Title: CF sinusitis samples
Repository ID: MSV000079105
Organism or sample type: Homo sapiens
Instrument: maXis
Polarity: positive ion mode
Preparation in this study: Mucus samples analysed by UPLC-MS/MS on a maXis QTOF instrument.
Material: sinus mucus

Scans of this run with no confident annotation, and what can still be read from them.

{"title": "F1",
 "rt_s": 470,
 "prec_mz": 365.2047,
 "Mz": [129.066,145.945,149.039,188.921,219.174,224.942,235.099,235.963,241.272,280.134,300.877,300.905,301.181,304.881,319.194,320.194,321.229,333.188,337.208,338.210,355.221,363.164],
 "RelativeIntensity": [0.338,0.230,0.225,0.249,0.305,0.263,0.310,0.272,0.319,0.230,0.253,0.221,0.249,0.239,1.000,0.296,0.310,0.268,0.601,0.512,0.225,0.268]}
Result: Neutral losses: CO to 337.208.

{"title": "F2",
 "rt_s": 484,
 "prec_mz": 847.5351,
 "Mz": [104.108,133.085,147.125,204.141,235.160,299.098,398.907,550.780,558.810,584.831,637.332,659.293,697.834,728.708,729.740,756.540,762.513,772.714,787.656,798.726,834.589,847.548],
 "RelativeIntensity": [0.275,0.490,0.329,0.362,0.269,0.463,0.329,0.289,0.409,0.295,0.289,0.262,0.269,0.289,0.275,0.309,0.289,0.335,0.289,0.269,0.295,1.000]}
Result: No annotation.

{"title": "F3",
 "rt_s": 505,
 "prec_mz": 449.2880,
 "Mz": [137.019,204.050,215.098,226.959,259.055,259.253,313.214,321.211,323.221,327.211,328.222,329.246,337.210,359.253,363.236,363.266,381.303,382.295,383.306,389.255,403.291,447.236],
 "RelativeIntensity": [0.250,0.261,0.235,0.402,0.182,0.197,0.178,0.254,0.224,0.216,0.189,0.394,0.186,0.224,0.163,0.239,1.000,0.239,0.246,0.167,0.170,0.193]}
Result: Tentative composition C20H38N6NaO4+.

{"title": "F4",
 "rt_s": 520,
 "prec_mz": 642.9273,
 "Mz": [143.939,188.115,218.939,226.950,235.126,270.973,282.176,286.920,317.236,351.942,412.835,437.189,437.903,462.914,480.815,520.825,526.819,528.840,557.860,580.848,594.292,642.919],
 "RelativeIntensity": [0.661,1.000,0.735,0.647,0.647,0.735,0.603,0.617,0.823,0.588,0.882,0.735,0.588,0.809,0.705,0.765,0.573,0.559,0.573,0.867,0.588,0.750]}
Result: Reads as inorganic or metal-containing ion.

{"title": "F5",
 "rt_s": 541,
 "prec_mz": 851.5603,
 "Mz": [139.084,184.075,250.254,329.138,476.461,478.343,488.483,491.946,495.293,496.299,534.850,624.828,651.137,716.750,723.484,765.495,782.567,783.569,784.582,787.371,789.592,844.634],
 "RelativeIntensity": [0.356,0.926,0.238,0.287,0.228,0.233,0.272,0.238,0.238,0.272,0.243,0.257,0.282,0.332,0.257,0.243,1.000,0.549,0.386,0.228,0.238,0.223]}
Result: Tentative composition C46H80N2O10P+.

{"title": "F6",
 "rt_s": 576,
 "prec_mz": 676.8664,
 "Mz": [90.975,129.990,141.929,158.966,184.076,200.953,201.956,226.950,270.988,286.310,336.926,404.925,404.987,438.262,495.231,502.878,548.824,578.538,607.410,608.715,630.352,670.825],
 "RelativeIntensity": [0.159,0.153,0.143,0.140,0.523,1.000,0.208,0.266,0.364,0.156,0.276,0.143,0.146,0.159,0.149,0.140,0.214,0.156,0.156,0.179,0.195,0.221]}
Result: Reads as inorganic or metal-containing ion.

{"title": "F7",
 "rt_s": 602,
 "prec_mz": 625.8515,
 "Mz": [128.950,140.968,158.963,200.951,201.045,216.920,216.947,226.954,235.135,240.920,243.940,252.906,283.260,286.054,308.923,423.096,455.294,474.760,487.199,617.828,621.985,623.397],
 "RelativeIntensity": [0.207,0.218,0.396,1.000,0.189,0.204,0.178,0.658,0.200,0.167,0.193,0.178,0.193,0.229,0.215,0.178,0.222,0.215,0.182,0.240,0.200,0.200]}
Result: Reads as inorganic or metal-containing ion.

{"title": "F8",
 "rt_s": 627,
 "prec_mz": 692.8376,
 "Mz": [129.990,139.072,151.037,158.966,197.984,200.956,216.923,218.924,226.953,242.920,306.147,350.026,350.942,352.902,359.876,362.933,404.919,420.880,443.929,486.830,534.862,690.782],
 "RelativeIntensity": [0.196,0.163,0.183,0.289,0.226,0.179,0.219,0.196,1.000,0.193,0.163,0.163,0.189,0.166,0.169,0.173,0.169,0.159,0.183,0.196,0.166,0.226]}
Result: Reads as inorganic or metal-containing ion.
